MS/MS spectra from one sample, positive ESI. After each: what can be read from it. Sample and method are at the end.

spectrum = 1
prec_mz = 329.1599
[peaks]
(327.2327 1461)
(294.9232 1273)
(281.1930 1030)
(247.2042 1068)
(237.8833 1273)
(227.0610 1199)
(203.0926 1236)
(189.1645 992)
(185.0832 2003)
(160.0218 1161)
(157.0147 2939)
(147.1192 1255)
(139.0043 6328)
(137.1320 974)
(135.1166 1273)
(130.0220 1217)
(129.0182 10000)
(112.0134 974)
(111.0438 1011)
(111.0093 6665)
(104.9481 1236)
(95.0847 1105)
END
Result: Tentative composition C16H25O7+. RT = 7.7 min.
Peak assignments: 203.0926 = C9H15O5+; 189.1645 = C14H21+; 185.0832 = C9H13O4+; 157.0147 = C6H5O5+; 137.1320 = C10H17+; 135.1166 = C10H15+; 129.0182 = C5H5O4+; 111.0438 = C6H7O2+; 111.0093 = C5H3O3+; 95.0847 = C7H11+

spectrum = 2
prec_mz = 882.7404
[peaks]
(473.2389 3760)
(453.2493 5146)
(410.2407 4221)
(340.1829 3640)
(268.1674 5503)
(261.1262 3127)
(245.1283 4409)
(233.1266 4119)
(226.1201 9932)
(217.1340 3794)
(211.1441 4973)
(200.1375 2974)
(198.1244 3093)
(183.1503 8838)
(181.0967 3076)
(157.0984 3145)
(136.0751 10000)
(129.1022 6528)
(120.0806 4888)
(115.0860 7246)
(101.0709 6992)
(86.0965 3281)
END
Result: Low-mass fragments fit 115.0860 C5H11N2O+, 101.0709 C4H9N2O+, 86.0965 C5H12N+. RT = 4.7 min

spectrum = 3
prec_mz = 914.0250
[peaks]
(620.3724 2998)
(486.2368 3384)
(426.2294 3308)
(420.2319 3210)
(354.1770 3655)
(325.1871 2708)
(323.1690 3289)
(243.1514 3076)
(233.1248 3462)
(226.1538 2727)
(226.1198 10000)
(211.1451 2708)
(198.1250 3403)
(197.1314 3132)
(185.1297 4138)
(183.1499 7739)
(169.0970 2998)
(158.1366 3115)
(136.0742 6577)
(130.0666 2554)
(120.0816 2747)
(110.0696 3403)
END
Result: Low-mass fragments fit 120.0816 C8H10N+. RT = 4.7 min

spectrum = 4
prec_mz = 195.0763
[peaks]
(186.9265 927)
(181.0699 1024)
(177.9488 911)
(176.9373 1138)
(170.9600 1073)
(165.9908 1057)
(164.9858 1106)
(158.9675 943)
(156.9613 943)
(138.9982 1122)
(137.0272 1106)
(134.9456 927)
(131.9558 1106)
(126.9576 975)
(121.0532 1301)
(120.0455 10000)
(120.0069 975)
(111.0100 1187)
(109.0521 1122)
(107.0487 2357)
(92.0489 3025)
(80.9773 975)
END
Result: [M+H]+ of C9H10N2O3; best candidate, uncertain: 4-Aminohippuric acid, Nc1ccc(C(=O)NCC(=O)O)cc1. RT = 0.9 min.
Possible structures for C9H10N2O3 [M+H]+ (probability): 4-Aminohippuric acid, Nc1ccc(C(=O)NCC(=O)O)cc1, p=58%; Cc1ccnc(C(=O)OC(=O)CN)c1, p=7%; 4-pyridylacetylglycine, O=C(O)CNC(=O)Cc1ccncc1, p=7%; none of these, p=28%
Peak assignments: 120.0455 = C7H6NO+; 107.0487 = C7H7O+; 92.0489 = C6H6N+

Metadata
Source: Homo sapiens
MS platform: maXis
Run details: material: breast milk; method: RPLC positive mode, maXis impact HD
Data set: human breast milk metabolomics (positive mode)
